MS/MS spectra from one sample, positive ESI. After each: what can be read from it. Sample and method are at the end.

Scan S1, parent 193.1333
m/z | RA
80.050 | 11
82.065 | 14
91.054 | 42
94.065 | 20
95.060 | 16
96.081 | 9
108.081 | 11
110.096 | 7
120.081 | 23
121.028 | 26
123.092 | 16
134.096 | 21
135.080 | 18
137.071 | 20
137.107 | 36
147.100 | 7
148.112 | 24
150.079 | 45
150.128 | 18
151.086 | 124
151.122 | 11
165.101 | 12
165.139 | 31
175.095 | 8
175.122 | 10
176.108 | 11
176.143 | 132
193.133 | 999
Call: Ion C11H17N2O+, likely [M+H]+ of C11H16N2O; structure open. Retention 150 s.
Fragment ions: 193.133 = precursor | 176.108 = C11H14NO+ | 175.122 = C11H15N2+ | 165.139 = C10H17N2+ | 165.101 = C9H13N2O+ | 151.122 = C9H15N2+ | 151.086 = C8H11N2O+ | 150.128 = C10H16N+ | 150.079 = C8H10N2O+• | 148.112 = C10H14N+ | 137.107 = C8H13N2+ | 137.071 = C7H9N2O+ | 135.080 = C9H11O+ | 134.096 = C9H12N+ | 123.092 = C7H11N2+ | 120.081 = C8H10N+ | 110.096 = C7H12N+ | 108.081 = C7H10N+ | 96.081 = C6H10N+ | 95.060 = C5H7N2+ | 94.065 = C6H8N+ | 91.054 = C7H7+ | 82.065 = C5H8N+ | 80.050 = C5H6N+
Chance of each structure for C11H16N2O [M+H]+: Le-pyrrolopyrazine B, CC(C)Cc1ncc2n(c1=O)CCC2, p=0.19 | 3-propan-2-yl-3,4,6,7-tetrahydro-1H-quinoxalin-2-one, CC(C)C1NC2=CCCC=C2NC1=O, p=0.03 | something else, p=0.78

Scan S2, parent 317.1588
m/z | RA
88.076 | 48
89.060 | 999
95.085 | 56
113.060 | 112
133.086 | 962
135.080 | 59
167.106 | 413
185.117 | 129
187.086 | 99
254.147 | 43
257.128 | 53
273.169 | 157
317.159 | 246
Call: Tentative composition C15H25O7+. Retention 169 s.
Fragment ions: 317.159 = precursor | 273.169 = C14H25O5+ | 185.117 = C10H17O3+ | 167.106 = C10H15O2+ | 135.080 = C9H11O+ | 133.086 = C6H13O3+ | 113.060 = C6H9O2+ | 95.085 = C7H11+ | 89.060 = C4H9O2+

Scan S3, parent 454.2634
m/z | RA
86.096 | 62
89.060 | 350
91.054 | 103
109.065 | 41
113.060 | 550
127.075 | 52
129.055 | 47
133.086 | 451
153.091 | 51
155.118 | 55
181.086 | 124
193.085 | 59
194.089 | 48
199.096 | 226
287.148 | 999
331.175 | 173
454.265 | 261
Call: Ion C20H40NO10+, likely [M+NH4]+ of C20H36O10; structure open. Retention 169 s.
Fragment ions: 454.265 = precursor | 199.096 = C10H15O4+ | 193.085 = C11H13O3+ | 181.086 = C10H13O3+ | 153.091 = C9H13O2+ | 133.086 = C6H13O3+ | 129.055 = C6H9O3+ | 127.075 = C7H11O2+ | 113.060 = C6H9O2+ | 109.065 = C7H9O+ | 91.054 = C7H7+ | 89.060 = C4H9O2+

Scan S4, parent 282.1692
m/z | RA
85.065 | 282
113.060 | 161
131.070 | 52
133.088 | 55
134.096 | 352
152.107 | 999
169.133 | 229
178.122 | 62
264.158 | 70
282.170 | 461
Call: Tentative composition C15H24NO4+. Retention 134 s.
Fragment ions: 282.170 = precursor | 264.158 = C15H22NO3+ | 178.122 = C11H16NO+ | 152.107 = C9H14NO+ | 134.096 = C9H12N+ | 131.070 = C6H11O3+ | 113.060 = C6H9O2+ | 85.065 = C5H9O+

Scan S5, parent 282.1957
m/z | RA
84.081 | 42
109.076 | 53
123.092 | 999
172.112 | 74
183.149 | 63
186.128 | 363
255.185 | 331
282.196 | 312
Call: Ion formula C18H24N3+; adduct and structure open. This scan alone may not settle the call. Retention 145 s.
Fragment ions: 282.196 = precursor | 255.185 = C17H23N2+ | 186.128 = C13H16N+ | 172.112 = C12H14N+ | 123.092 = C7H11N2+ | 109.076 = C6H9N2+ | 84.081 = C5H10N+

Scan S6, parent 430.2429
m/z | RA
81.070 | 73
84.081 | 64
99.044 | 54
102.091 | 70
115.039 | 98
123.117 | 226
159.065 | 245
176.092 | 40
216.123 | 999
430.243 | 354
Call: Likely COC(=O)CCC(=O)OCCN1C(C)(C)CC(OC(=O)CCC(=O)OC)CC1(C)C (C21H35NO8, [M+H]+). Likely class: Carboxylic acids and derivatives. Retention 144 s.
Fragment ions: 430.243 = precursor | 216.123 = C10H18NO4+ | 176.092 = C7H14NO4+ | 159.065 = C7H11O4+ from *CCOC(=O)CCC(=O)OC | 123.117 = C9H15+ | 115.039 = C5H7O3+ from *C(=O)CCC(=O)OC | 102.091 = C5H12NO+ | 99.044 = C5H7O2+ | 84.081 = C5H10N+ tetrahydropyridinium (piperidine type) | 81.070 = C6H9+
Chance of each structure for C21H35NO8 [M+H]+: COC(=O)CCC(=O)OCCN1C(C)(C)CC(OC(=O)CCC(=O)OC)CC1(C)C, p=0.78 | something else, p=0.22

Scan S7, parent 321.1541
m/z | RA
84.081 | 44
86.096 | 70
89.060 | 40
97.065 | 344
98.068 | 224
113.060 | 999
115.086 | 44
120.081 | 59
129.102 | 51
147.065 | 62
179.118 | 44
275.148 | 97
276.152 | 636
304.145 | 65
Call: Tentative composition C14H25O8+. Retention 155 s.
Fragment ions: 275.148 = C13H23O6+ | 147.065 = C6H11O4+ | 113.060 = C6H9O2+ | 97.065 = C6H9O+ | 89.060 = C4H9O2+

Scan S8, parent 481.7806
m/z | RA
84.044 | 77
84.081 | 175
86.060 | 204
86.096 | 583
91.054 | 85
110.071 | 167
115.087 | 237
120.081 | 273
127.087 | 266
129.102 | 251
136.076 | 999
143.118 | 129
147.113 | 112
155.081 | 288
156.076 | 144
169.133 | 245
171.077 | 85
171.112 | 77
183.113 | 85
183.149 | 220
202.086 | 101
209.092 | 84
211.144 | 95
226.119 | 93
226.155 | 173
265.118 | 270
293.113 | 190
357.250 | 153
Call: Fragments with one fitting formula: 156.076 C6H10N3O2+, 120.081 C8H10N+, 115.087 C5H11N2O+, 91.054 C7H7+, 86.096 C5H12N+, 86.060 C4H8NO+, 84.081 C5H10N+, 84.044 C4H6NO+. Possible markers: 120.081 (phenylalanine immonium), 86.096 (leucine or isoleucine immonium), 84.081 (lysine or pipecolate immonium). Retention 137 s.

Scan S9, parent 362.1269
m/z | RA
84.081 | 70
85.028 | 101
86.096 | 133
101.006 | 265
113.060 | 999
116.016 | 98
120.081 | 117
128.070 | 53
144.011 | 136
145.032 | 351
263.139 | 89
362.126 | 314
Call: Fragments with one fitting formula: 120.081 C8H10N+, 86.096 C5H12N+, 85.028 C4H5O2+, 84.081 C5H10N+. Retention 140 s.

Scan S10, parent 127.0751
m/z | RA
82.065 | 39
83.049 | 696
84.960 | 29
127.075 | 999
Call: Tentative composition C7H11O2+. Retention 158 s.
Fragment ions: 127.075 = precursor | 83.049 = C5H7O+

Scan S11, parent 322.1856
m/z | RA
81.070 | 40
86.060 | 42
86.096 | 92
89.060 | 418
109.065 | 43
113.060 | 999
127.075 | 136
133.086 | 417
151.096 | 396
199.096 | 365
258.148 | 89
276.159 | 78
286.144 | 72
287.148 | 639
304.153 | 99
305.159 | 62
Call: Ion C14H28NO7+, likely [M+NH4]+ of C14H24O7; structure open. Retention 157 s.
Fragment ions: 305.159 = C14H25O7+ | 287.148 = C14H23O6+ | 151.096 = C6H15O4+ | 133.086 = C6H13O3+ | 127.075 = C7H11O2+ | 113.060 = C6H9O2+ | 109.065 = C7H9O+ | 89.060 = C4H9O2+ | 81.070 = C6H9+

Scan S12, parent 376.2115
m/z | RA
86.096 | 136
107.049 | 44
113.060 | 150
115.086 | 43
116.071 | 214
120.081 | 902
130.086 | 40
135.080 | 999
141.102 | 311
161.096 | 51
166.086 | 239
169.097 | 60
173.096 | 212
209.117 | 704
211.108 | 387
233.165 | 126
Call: Likely CC(C)(c1ccc(OCC(O)CN)cc1)c1ccc(OCC(O)CO)cc1 (C21H29NO5, [M+H]+). Likely class: Benzene and substituted derivatives. This scan alone may not settle the call. Retention 160 s.
Fragment ions: 209.117 = C12H17O3+ from *C(C)(C)c1ccc(OCC(O)CO)cc1 | 173.096 = C12H13O+ | 166.086 = C9H12NO2+ from *c1ccc(OCC(O)CN)cc1 | 161.096 = C11H13O+ | 135.080 = C9H11O+ | 130.086 = C6H12NO2+ | 120.081 = C8H10N+ | 116.071 = C5H10NO2+ | 113.060 = C6H9O2+ | 107.049 = C7H7O+ | 86.096 = C5H12N+
Chance of each structure for C21H29NO5 [M+H]+: CC(C)(c1ccc(OCC(O)CN)cc1)c1ccc(OCC(O)CO)cc1, p=0.75 | something else, p=0.25

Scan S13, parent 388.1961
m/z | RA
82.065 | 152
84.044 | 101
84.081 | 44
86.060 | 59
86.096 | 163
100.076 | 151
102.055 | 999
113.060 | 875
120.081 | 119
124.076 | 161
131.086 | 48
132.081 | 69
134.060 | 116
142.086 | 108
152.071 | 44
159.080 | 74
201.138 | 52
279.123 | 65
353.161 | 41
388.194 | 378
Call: Candidate ion formulas, none certain: C18H30NO8+ 0.69. Assuming C18H30NO8+: fragment formulas: 353.161 C18H25O7+, 279.123 C15H19O5+, 159.080 C11H11O+, 152.071 C8H10NO2+, 131.086 C10H11+, 113.060 C6H9O2+. Retention 153 s.

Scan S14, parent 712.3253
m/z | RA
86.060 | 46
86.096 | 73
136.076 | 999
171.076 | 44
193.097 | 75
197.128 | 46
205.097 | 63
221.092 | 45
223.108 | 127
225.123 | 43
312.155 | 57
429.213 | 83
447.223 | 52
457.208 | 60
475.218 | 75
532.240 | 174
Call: Ion C34H46N7O10+, likely [M+H]+ of C34H45N7O10; structure open. Retention 139 s.
Fragment ions: 532.240 = C25H34N5O8+ | 475.218 = C23H31N4O7+ | 225.123 = C11H17N2O3+ | 223.108 = C11H15N2O3+ | 221.092 = C11H13N2O3+ | 205.097 = C11H13N2O2+ | 197.128 = C10H17N2O2+ | 193.097 = C10H13N2O2+ | 171.076 = C7H11N2O3+ | 136.076 = C8H10NO+ | 86.096 = C5H12N+ | 86.060 = C4H8NO+
Chance of each structure for C34H45N7O10 [M+H]+: CC(C)CC(NC(=O)C1CCC(=O)N1)C(=O)NC(CO)C(=O)NC(Cc1ccc(O)cc1)C(=O)NCC(=O)NC(Cc1ccc(O)cc1)C(N)=O (in silico), p=0.11 | CCC(C)C(NC(=O)C1CCC(=O)N1)C(=O)NC(CO)C(=O)NC(Cc1ccc(O)cc1)C(=O)NCC(=O)NC(Cc1ccc(O)cc1)C(N)=O (in silico), p=0.03 | something else, p=0.86

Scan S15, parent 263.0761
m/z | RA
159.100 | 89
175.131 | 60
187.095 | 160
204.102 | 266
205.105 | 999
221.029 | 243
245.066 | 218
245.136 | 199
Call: Precursor loses H2O to 245.066, C3H6 to 221.029. Retention 170 s.

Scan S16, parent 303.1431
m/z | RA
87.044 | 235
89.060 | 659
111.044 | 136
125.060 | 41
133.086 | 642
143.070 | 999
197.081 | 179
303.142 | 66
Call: Tentative composition C14H23O7+. Retention 140 s.
Fragment ions: 303.142 = precursor | 197.081 = C10H13O4+ | 143.070 = C7H11O3+ | 133.086 = C6H13O3+ | 125.060 = C7H9O2+ | 111.044 = C6H7O2+ | 89.060 = C4H9O2+ | 87.044 = C4H7O2+

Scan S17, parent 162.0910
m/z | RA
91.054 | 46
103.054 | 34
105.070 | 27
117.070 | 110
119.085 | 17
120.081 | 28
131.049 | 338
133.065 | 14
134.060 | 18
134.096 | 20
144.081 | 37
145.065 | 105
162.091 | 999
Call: [M+H]+ of C10H11NO; best candidate, uncertain: N-methyl-3-phenylprop-2-enamide, CNC(=O)C=Cc1ccccc1. Retention 156 s.
Fragment ions: 162.091 = precursor | 145.065 = C10H9O+ | 144.081 = C10H10N+ | 134.096 = C9H12N+ | 134.060 = C8H8NO+ | 133.065 = C9H9O+ | 131.049 = C9H7O+ | 120.081 = C8H10N+ | 119.085 = C9H11+ | 117.070 = C9H9+ | 105.070 = C8H9+ | 103.054 = C8H7+ | 91.054 = C7H7+
Chance of each structure for C10H11NO [M+H]+: N-methyl-3-phenylprop-2-enamide, CNC(=O)C=Cc1ccccc1, p=0.50 | something else, p=0.50

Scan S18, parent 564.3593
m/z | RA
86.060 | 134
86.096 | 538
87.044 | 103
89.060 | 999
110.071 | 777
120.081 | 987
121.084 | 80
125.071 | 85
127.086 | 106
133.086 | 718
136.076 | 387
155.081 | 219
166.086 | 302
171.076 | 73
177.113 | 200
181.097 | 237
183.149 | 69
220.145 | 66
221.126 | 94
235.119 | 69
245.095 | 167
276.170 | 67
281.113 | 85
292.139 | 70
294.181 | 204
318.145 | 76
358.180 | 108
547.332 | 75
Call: Ion formula C24H54NO13+; adduct and structure open. Likely class: Organooxygen compounds. This scan alone may not settle the call. Retention 138 s.
Fragment ions: 547.332 = C24H51O13+ | 294.181 = C17H26O4+• | 292.139 = C12H22NO7+ | 245.095 = C18H13O+ | 235.119 = C10H19O6+ | 177.113 = C8H17O4+ | 166.086 = C9H12NO2+ | 133.086 = C6H13O3+ | 89.060 = C4H9O2+ | 87.044 = C4H7O2+

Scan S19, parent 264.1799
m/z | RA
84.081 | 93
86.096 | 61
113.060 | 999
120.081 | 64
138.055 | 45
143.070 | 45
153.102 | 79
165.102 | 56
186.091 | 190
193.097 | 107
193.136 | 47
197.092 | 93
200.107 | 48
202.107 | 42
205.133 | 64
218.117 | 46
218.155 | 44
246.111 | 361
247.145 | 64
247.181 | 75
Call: Fragments with one fitting formula: 120.081 C8H10N+, 86.096 C5H12N+, 84.081 C5H10N+. Retention 137 s.

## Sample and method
Organism or sample type: Homo sapiens
Acquired on: Q Exactive
Run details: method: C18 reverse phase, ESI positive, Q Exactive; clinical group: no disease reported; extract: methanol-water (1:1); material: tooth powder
Project: phase2 1000 teeth
